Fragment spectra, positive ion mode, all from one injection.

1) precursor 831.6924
Major (above 25% of base peak): 184.0734 [C5H15NO4P+]
Minor (below 25%): 104.1048,109.1021 [C8H13+],124.9990,135.1122 [C5H15N2O2+],209.0778,256.9594,363.2218,366.1396,425.3985,535.3953,561.3826,564.9773,566.4099,577.5048,620.0165,675.0701,690.6504 [C41H89NO4P+],813.6905 [C47H94N2O6P+ (H2O lost)],822.7422,829.6845,831.6854 [C47H96N2O7P+ precursor]
Interpretation: Ion formula probably C47H96N2O7P+. This scan alone may not settle the call. Estimated probability 0.72. Retention 467 s.

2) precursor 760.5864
Major (above 25% of base peak): 184.0737 [C5H15NO4P+]
Minor (below 25%): 86.0955 [C5H12N+],97.1093,146.9844 [C4H4O4P+],164.9199,184.0387 [C11H6NO2+],185.0756,186.0722,247.2434 [C18H31+],312.7896,346.9766,408.9754,412.9043,420.8226,443.2356,509.0854,546.2119,546.6182,575.5005 [C37H67O4+],661.6169,662.6155,758.3895
Interpretation: Probably PC 34:1, C42H82NO8P, as [M+H]+. Estimated probability 0.74. Retention 485 s.

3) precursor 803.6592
Major (above 25% of base peak): 184.0723 [C5H15NO4P+]
Minor (below 25%): 86.0985,95.0847 [C7H11+],117.0917 [C6H13O2+],146.9387,149.1348,184.1010,185.0739,206.8932,233.1716,308.2922,381.2922,425.3900,503.5124,515.3390,619.1699,661.6049,662.6107,663.6114 [C38H84N2O4P+],721.5252,799.6201,801.5212
Interpretation: Ion formula probably C45H92N2O7P+. This scan alone may not settle the call. Estimated probability 0.77. Retention 578 s.

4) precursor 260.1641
Major (above 25% of base peak): 146.0602 [C9H8NO+],147.0672,175.0615,188.0724,260.1646 [C16H22NO2+ precursor]
Minor (below 25%): 56.0031,105.0601,117.0422,130.0653 [C9H8N+],133.0681,145.1083,148.0685,162.0577,174.0576,176.0687,177.0649,184.1068,186.0587,189.0696,202.0921,225.8808
Interpretation: [M+H]+ of C16H21NO2; probably 2-heptyl-3-hydroxy-4(1H)-Quinolone, CCCCCCCc1nc2ccccc2c(O)c1O or a near isomer. This scan alone may not settle the call. Estimated probability 0.70. Retention 548 s.
Ranked candidates for C16H21NO2 [M+H]+: 38% 2-heptyl-3-hydroxy-4(1H)-Quinolone, CCCCCCCc1nc2ccccc2c(O)c1O | 62% something else

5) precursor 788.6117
Major (above 25% of base peak): 184.0732 [C5H15NO4P+]
Minor (below 25%): 87.0454 [C4H7O2+],104.1107,126.0031,131.0691 [C6H11O3+],145.0842,184.1113,185.0793,185.1052,186.0883 [C5H17NO4P+],186.1262 [C13H16N+],215.1483,264.2612,323.1718,339.3209,605.5417,618.5264,626.4966,676.6399,726.5095,784.7927,787.0330
Interpretation: Ion formula probably C44H87NO8P+. This scan alone may not settle the call. Estimated probability 0.89. Retention 586 s.

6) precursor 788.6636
Major (above 25% of base peak): 184.0745
Minor (below 25%): 86.0930,125.0056,185.0734,318.2383,323.3295 [C22H43O+],367.2828,372.1561,399.2415,503.3609 [C26H52N2O5P+],507.3962 [C26H56N2O5P+],508.3146,508.3863 [C25H55N3O5P+],524.3629,577.5102,605.5563,647.5792,689.6312 [C40H86N2O4P+ (C4H5NO2 lost)],690.6368,690.7263,785.6015,786.5968
Interpretation: A weak lead: SM 39:2;O2, C44H87N2O6P, [M+NH4]+. Estimated probability 0.57. Retention 535 s.

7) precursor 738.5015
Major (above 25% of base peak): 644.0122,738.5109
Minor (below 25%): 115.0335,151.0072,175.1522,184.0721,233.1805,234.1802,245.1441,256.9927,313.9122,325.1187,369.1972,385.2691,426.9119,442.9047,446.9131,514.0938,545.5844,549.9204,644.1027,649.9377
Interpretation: Ion formula probably C41H73NO8P+. This scan alone may not settle the call. Retention 369 s.

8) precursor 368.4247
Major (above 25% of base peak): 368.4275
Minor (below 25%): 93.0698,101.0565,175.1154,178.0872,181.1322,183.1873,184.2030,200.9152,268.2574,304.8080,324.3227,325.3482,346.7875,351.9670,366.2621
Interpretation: Ion formula probably C25H54N+. This scan alone may not settle the call. Retention 601 s.

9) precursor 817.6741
Major (above 25% of base peak): 184.0729 [C5H15NO4P+]
Minor (below 25%): 156.0516,175.1366,185.0745,195.0613,199.0853,231.0788,270.9733,304.1736,306.2851,369.1976,487.0603,490.1537,579.1497,583.4007,673.6035,675.6251,677.0698,678.9487,726.9014,770.4643,779.2735
Interpretation: A weak lead: SM 41:1;O3, C46H93N2O7P, [M+H]+. This scan alone may not settle the call. Estimated probability 0.75. Retention 434 s.

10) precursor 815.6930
Major (above 25% of base peak): 184.0727 [C5H15NO4P+]
Minor (below 25%): 94.1007,114.1039,121.0984 [C4H13N2O2+],156.0740,185.0766,186.0778,200.9240,207.9956,280.8491,350.7380,467.1968,505.0529,514.9919,530.9476,551.4935,605.5448,633.5729,673.6093,674.6208 [C40H85NO4P+],704.6722 [C42H91NO4P+],815.6949 [C47H96N2O6P+ precursor]
Interpretation: A weak lead: SM 42:1;O2, C47H95N2O6P, [M+H]+. This scan alone may not settle the call. Estimated probability 0.69. Retention 468 s.

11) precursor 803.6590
Major (above 25% of base peak): 184.0730 [C5H15NO4P+]
Minor (below 25%): 185.0754,185.1055 [C5H18N2O3P+],263.2346 [C13H31N2O3+],308.2993,361.2354,366.3653,369.3200,402.3855,428.7093,526.9288,538.2460,603.5261,610.7064,642.9185,661.6129,683.4888,689.6420,734.2789,742.5597,749.1013,803.6567 [C45H92N2O7P+ precursor]
Interpretation: Ion formula C45H92N2O7P+; adduct and structure open. This scan alone may not settle the call. Estimated probability 0.95. Retention 483 s.

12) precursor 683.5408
Major (above 25% of base peak): 353.2653 [C19H38NaO4+],354.2681
Minor (below 25%): 117.0486,205.1127,276.9481,277.1036,281.0620,284.2570,303.0408,314.8041,350.8604,351.2528,351.2925 [C22H39O3+],353.3409 [C23H45O2+],353.9727,355.3166,356.2802,356.3351,369.0065,456.4994,459.2855,536.6188
Interpretation: Ion formula C38H76NaO8+; adduct and structure open. This scan alone may not settle the call. Estimated probability 0.95. Retention 504 s.

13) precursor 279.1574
Major (above 25% of base peak): 149.0237 [C8H5O3+]
Minor (below 25%): 91.0539 [C7H7+],95.0847 [C7H11+],98.0873,111.0415,121.0292 [C7H5O2+],150.0306,151.0293,160.9742,191.0866 [C15H11+ (CH12O4 lost)],201.0450,201.9394,209.0948 [C15H13O+ (CH10O3 lost)]
Interpretation: Ion formula probably C16H23O4+. Class: Benzene and substituted derivatives. Estimated probability 0.55. Retention 439 s.
Ranked candidates for C16H22O4 [M+H]+: 11% Butyl isobutyl phthalate, CCCCOC(=O)c1ccccc1C(=O)OCC(C)C | 5% Octyl hydrogen phthalate, CCCCCCCCOC(=O)c1ccccc1C(=O)O | 4% Dibutyl phthalate, CCCCOC(=O)c1ccccc1C(=O)OCCCC | 80% something else

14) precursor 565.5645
Major (above 25% of base peak): 282.2782 [C18H36NO+],310.3120 [C20H40NO+],311.3099
Minor (below 25%): 111.9735,126.1527,137.0460,149.1322 [C11H17+],193.1973,219.1762 [C15H23O+],281.2936 [C18H37N2+],283.2826,284.2972 [C18H38NO+],298.2121,299.3056 [C18H39N2O+],300.3136,305.2804,308.2970 [C20H38NO+],309.3251 [C20H41N2+],325.1834,327.3361 [C20H43N2O+],352.2133,519.0865
Interpretation: [M+H]+ of C36H72N2O2; a weak lead is N-[2-(hexadecanoylamino)ethyl]octadecanamide, CCCCCCCCCCCCCCCCCC(=O)NCCNC(=O)CCCCCCCCCCCCCCC or something close to it. This scan alone may not settle the call. Estimated probability 0.66. Retention 599 s.
Ranked candidates for C36H72N2O2 [M+H]+: 66% N-[2-(hexadecanoylamino)ethyl]octadecanamide, CCCCCCCCCCCCCCCCCC(=O)NCCNC(=O)CCCCCCCCCCCCCCC | 34% something else

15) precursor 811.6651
Major (above 25% of base peak): 184.0737 [C5H15NO4P+]
Minor (below 25%): 91.1070,104.1108,120.9693 [C2H2O4P+],124.9989,182.7896,184.8027,185.0784,191.1747 [C9H23N2O2+],208.0127,354.2459,383.3056,566.9726,582.5177,689.6451,711.6279,716.5468,751.5242,766.4033,771.0218,809.6127,811.6741 [C47H92N2O6P+ precursor]
Interpretation: Probably SM 42:3;O2, C47H91N2O6P, as [M+H]+. Estimated probability 0.74. Retention 540 s.

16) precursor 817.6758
Major (above 25% of base peak): 184.0732 [C5H15NO4P+]
Minor (below 25%): 145.1801,185.0789,195.0834,199.0487,243.2000,307.0961,311.1607,339.2845,340.2848 [C20H38NO3+],383.0835,424.7176,529.1758,620.9467,638.3194,673.6136,675.6357,676.6240 [C43H82NO4+],719.4706,763.0056,814.6646,815.7050
Interpretation: Ion formula probably C46H94N2O7P+. This scan alone may not settle the call. Estimated probability 0.74. Retention 465 s.

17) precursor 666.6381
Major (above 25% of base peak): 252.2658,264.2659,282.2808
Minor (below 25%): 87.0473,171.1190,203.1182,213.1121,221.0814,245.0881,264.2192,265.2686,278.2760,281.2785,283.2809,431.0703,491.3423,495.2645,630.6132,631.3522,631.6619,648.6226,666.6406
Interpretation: Ion formula probably C42H84NO4+. Retention 601 s.

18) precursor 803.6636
Major (above 25% of base peak): 184.0738 [C5H15NO4P+]
Minor (below 25%): 93.0663 [C2H9N2O2+],96.9195,98.9872,104.1048,114.0402,125.0012 [C2H6O4P+],183.2146,185.0797,265.2514 [C18H33O+],265.2773,319.2641 [C21H35O2+],339.2922,340.2998 [C24H38N+],353.2591,373.2308,538.4030,661.6099,689.6266,704.6405,717.5852,769.4885
Interpretation: Probably SM 40:1;O3, C45H91N2O7P, as [M+H]+. Estimated probability 0.74. Retention 514 s.

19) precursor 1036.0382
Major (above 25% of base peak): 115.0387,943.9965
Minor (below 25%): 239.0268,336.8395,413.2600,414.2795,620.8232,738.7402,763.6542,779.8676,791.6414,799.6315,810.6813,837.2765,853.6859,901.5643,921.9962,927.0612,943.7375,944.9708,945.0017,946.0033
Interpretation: Neutral losses: C3H9NO2 to 944.9708. Low-mass fragments fit 115.0387 C5H7O3+. Retention 128 s.

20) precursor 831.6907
Major (above 25% of base peak): 184.0718 [C5H15NO4P+]
Minor (below 25%): 50.0798,80.0160,87.0436 [C4H7O2+],104.1066 [C5H14NO+],117.0915 [C6H13O2+],117.9125,125.0054,127.1100,142.1233 [C8H16NO+],163.1326 [C8H19O3+],185.0863,231.1572 [C12H23O4+],478.3123,687.1462,689.6451,690.6481 [C41H89NO4P+],691.6460,711.5105,745.3998,752.9682,831.6940 [C47H96N2O7P+ precursor]
Interpretation: Ion formula probably C47H96N2O7P+. This scan alone may not settle the call. Estimated probability 0.72. Retention 602 s.

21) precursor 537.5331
Major (above 25% of base peak): 281.2909,282.2773 [C18H36NO+],283.2775
Minor (below 25%): 165.1243,256.2587,264.2686 [C18H34N+],268.3130,284.2907,285.2937,286.8235,298.9715,299.3055 [C18H39N2O+],300.3031,307.8073,311.2900,325.1158,343.1328,347.9475,361.2391,421.2429,490.8010,521.2948
Interpretation: Ion formula probably C34H69N2O2+. This scan alone may not settle the call. Estimated probability 0.72. Retention 595 s.
Ranked candidates for C34H68N2O2 [M+H]+: 24% N-[2-(hexadecanoylamino)ethyl]hexadecanamide, CCCCCCCCCCCCCCCC(=O)NCCNC(=O)CCCCCCCCCCCCCCC | 76% something else

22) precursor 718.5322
Major (above 25% of base peak): 184.0724 [C5H15NO4P+],577.5203 [C37H69O4+]
Minor (below 25%): 85.0999 [C6H13+],95.0838,97.1013 [C7H13+],117.0902 [C6H13O2+],118.0962,175.1314,185.0757,222.2092,239.2359 [C16H31O+],273.1735,291.2191,339.2298,369.3658,446.3171,474.0575,576.5217,577.4767 [C36H66O3P+],579.5273,604.5666,605.5471
Interpretation: Ion formula C39H77NO8P+; adduct and structure open. Class: Glycerophospholipids. This scan alone may not settle the call. Estimated probability 0.91. Retention 558 s.

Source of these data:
MS platform: maXis
This injection: run type: blank
Dataset: CF Strains ASM Media
Accession: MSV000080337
